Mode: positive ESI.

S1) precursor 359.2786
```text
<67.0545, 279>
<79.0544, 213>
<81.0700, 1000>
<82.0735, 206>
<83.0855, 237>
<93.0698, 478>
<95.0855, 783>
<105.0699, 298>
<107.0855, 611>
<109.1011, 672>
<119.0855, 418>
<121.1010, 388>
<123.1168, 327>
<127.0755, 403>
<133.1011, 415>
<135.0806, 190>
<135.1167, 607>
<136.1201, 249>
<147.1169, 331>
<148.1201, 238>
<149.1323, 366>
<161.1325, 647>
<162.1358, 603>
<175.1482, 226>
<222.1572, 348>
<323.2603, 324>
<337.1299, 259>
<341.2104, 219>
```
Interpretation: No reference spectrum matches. Formula: undetermined. Small ions: 109.1011 C8H13+, 95.0855 C7H11+, 81.0700 C6H9+. RT = 3.5 min

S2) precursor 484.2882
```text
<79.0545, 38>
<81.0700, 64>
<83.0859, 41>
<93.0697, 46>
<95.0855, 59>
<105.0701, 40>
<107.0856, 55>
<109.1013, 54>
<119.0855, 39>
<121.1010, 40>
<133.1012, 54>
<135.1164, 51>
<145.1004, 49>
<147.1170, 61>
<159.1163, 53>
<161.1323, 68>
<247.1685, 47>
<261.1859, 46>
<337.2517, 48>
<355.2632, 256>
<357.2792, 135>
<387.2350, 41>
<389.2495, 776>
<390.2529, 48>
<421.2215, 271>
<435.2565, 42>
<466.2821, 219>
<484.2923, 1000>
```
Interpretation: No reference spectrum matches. Candidate ion formulas, none certain: C29H42NO3S+, score 0.10. Small ions: 161.1323 C12H17+, 147.1170 C11H15+, 81.0700 C6H9+. RT = 3.7 min

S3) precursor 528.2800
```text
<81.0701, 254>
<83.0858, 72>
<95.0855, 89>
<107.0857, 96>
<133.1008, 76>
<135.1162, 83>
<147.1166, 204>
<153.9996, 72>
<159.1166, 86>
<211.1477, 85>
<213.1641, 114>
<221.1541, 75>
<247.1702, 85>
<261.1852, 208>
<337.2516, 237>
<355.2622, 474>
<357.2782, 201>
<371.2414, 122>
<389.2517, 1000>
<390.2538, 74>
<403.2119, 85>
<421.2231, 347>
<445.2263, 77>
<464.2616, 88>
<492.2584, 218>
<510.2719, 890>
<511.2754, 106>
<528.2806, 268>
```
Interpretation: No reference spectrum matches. Candidate ion formulas, none certain: C26H42NO10+, score 0.82. Neutral losses: H2O to 510.2719, 2 H2O to 492.2584. Small ions: 147.1166 C11H15+, 107.0857 C8H11+, 81.0701 C6H9+. RT = 3.6 min

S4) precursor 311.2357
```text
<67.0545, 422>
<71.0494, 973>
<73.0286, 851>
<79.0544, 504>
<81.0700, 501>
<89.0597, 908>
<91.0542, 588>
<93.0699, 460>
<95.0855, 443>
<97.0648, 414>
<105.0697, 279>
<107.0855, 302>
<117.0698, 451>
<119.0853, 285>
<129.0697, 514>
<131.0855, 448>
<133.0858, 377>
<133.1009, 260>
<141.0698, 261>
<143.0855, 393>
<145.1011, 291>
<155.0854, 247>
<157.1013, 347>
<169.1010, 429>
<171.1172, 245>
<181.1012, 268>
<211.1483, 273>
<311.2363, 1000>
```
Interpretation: Tentative composition C22H31O+. This scan alone may not settle the call. (p = 0.81). RT = 3.7 min

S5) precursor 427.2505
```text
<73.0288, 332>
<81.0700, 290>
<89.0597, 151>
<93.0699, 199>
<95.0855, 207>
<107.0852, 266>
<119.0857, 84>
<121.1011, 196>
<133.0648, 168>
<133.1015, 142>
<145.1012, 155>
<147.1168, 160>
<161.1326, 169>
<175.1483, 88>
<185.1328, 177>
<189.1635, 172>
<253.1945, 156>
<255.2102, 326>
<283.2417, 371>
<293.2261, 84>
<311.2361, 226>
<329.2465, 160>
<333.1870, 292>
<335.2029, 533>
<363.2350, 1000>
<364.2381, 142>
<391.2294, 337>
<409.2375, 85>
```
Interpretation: Fragment formulas: 391.2294 C23H35O3S+, 363.2350 C22H35O2S+, 335.2029 C20H31O2S+, 283.2417 C21H31+, 255.2102 C19H27+, 73.0288 C3H5O2+. Likely formula C23H38O5S ([M+H]+, ion C23H39O5S+). (p = 0.77). RT = 3.6 min

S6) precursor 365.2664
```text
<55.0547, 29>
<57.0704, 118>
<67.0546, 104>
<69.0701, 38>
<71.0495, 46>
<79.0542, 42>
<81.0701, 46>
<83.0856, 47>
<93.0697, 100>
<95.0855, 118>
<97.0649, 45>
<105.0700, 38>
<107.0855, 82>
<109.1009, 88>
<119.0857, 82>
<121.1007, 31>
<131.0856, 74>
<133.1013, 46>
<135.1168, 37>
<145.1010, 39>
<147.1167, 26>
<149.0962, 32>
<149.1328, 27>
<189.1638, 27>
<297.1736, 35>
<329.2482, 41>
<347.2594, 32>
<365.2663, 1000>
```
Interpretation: Tentative composition C22H37O4+. (p = 0.84). RT = 3.7 min

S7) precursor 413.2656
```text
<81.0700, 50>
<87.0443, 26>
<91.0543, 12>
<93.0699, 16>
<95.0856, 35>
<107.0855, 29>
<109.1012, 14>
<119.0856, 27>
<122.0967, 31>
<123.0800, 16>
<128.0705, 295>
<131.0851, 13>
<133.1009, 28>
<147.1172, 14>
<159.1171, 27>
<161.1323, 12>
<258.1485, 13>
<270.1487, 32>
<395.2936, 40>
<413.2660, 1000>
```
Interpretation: Composition C24H38NaO4+; not identified further. This ion alone may not settle the call. RT = 3.6 min

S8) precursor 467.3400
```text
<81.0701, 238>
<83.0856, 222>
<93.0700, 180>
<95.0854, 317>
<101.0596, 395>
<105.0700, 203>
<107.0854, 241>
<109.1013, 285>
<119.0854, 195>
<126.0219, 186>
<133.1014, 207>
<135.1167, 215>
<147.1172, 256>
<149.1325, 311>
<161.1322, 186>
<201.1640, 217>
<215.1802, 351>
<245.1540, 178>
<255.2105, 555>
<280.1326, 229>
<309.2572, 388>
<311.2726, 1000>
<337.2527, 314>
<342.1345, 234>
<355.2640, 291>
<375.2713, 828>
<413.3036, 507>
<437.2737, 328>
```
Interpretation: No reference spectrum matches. Formula: undetermined. Small ions: 149.1325 C11H17+, 109.1013 C8H13+, 95.0854 C7H11+. RT = 3.5 min

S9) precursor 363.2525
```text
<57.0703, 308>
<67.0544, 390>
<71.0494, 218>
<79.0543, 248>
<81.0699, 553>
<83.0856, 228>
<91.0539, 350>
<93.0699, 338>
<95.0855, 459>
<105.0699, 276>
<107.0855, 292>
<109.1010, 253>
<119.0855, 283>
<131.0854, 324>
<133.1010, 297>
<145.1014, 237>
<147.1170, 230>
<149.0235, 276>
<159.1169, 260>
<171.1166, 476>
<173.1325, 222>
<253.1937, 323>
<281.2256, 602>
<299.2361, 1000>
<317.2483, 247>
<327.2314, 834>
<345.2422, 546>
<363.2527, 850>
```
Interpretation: Composition C22H35O4+; not identified further. This scan alone may not settle the call. (p = 0.98). RT = 3.5 min

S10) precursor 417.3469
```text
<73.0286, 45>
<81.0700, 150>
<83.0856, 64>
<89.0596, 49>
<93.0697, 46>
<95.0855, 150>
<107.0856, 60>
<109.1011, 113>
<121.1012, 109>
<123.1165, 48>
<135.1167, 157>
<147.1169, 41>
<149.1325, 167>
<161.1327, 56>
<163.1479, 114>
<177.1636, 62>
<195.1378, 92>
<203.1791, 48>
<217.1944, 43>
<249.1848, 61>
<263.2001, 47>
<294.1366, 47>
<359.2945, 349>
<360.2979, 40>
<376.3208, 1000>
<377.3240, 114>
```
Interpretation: Tentative composition C26H45N2O2+. This ion alone may not settle the call. (p = 0.66). RT = 3.5 min

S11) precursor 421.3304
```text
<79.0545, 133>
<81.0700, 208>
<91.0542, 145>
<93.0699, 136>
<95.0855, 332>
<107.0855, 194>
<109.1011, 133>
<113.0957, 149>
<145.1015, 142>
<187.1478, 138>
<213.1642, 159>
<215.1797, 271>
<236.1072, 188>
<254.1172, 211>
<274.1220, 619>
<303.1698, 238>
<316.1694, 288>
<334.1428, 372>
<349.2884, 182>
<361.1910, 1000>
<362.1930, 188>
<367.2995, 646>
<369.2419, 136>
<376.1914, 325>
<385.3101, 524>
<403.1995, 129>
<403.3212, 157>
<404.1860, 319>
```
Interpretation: Main product ions: 385.3101 C26H41O2+, 367.2995 C26H39O+, 215.1797 C16H23+, 95.0855 C7H11+. Composition C26H45O4+; not identified further. RT = 3.7 min

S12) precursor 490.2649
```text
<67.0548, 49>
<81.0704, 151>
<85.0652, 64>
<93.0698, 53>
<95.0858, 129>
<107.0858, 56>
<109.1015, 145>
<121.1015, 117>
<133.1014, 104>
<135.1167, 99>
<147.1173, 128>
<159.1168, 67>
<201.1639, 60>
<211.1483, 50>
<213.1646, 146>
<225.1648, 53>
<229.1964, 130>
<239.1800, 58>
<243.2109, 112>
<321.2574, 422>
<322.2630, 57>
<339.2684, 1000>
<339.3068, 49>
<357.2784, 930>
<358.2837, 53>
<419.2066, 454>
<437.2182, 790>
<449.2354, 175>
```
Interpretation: Tentative composition C23H40NO10+. This scan alone may not settle the call. (p = 0.69). RT = 3.6 min

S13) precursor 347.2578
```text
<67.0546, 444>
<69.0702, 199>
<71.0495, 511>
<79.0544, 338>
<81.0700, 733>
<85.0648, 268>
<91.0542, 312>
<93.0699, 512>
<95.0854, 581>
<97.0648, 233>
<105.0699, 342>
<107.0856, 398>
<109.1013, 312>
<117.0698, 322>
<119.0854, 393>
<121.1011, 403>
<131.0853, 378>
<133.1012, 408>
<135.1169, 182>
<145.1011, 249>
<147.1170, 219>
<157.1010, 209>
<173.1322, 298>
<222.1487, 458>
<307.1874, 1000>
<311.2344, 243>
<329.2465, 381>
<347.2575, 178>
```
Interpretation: Fragments: 95.0854 C7H11+, 93.0699 C7H9+, 81.0700 C6H9+, 71.0495 C4H7O+. Composition C22H35O3+; not identified further. (p = 1.00). RT = 3.6 min

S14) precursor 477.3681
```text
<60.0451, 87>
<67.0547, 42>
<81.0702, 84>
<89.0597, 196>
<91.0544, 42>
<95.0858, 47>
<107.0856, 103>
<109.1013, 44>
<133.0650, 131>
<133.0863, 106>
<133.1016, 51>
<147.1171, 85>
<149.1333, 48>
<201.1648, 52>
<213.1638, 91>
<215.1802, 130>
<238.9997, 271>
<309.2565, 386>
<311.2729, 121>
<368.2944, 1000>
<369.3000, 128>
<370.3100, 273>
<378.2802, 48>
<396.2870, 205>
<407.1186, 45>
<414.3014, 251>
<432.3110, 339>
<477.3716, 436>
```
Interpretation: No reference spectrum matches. Formula: undetermined. Neutral losses: C2H7N to 432.3110. Small ions: 133.0863 C6H13O3+, 107.0856 C8H11+, 89.0597 C4H9O2+. Commonly read as 89.0597 (polyethylene glycol unit), though other structures fit. RT = 3.7 min

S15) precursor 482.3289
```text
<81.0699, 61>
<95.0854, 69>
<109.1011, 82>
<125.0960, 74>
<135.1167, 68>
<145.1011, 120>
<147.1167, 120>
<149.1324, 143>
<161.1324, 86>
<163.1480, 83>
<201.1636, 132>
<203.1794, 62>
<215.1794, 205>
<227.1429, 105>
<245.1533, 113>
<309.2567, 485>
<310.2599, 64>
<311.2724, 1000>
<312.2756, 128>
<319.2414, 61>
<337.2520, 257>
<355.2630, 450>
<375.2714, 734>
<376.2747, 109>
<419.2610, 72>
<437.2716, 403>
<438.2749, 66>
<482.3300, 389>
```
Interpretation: Tentative composition C27H48NO4S+. (p = 0.50). RT = 3.5 min

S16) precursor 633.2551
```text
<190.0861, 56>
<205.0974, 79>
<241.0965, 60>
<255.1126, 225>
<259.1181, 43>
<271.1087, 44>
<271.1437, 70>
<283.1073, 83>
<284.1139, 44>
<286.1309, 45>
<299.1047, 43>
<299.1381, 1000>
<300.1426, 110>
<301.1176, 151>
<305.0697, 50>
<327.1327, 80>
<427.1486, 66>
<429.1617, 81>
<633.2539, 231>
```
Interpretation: Tentative composition C33H37N4O9+. (p = 0.66). RT = 3.5 min

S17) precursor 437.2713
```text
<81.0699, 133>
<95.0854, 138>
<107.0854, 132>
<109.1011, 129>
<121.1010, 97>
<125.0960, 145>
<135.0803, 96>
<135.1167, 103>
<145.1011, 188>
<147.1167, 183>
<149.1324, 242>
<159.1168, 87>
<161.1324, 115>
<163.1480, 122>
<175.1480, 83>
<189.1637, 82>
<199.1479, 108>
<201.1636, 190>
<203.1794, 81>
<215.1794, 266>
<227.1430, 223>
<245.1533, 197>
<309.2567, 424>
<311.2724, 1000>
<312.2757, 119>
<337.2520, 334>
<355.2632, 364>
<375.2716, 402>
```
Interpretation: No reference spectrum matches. Candidate ion formulas, none certain: C25H41O4S+, score 0.32. Small ions: 149.1324 C11H17+, 147.1167 C11H15+, 145.1011 C11H13+. RT = 3.5 min

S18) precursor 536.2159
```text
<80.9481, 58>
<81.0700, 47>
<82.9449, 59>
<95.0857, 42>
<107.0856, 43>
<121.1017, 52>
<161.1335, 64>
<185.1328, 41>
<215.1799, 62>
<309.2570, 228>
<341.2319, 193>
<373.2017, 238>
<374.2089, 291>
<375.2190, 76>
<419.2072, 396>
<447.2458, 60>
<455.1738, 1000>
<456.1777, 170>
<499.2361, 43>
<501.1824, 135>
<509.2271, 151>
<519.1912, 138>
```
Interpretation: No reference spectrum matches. Formula: undetermined. Neutral losses: NH3 to 519.1912. Small ions: 121.1017 C9H13+. RT = 3.7 min

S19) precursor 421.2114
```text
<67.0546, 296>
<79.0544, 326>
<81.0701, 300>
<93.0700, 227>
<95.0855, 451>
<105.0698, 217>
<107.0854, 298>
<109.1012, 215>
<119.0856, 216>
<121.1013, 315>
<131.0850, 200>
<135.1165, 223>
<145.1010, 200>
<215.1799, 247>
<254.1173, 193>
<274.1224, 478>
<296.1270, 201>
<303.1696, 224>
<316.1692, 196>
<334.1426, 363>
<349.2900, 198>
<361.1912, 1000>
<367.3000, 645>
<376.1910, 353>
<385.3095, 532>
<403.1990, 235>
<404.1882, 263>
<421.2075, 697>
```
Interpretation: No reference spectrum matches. Formula: undetermined. Neutral losses: CH3NO to 376.1910, C2H4O2 to 361.1912. Small ions: 121.1013 C9H13+, 95.0855 C7H11+, 79.0544 C6H7+. RT = 3.7 min

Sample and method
Source given for the study: environmental samples
Acquired on: Q Exactive
Preparation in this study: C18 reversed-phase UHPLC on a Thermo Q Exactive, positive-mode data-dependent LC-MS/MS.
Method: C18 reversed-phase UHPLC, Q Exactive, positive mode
Dataset: EMP 500 Metabolomics
Accession: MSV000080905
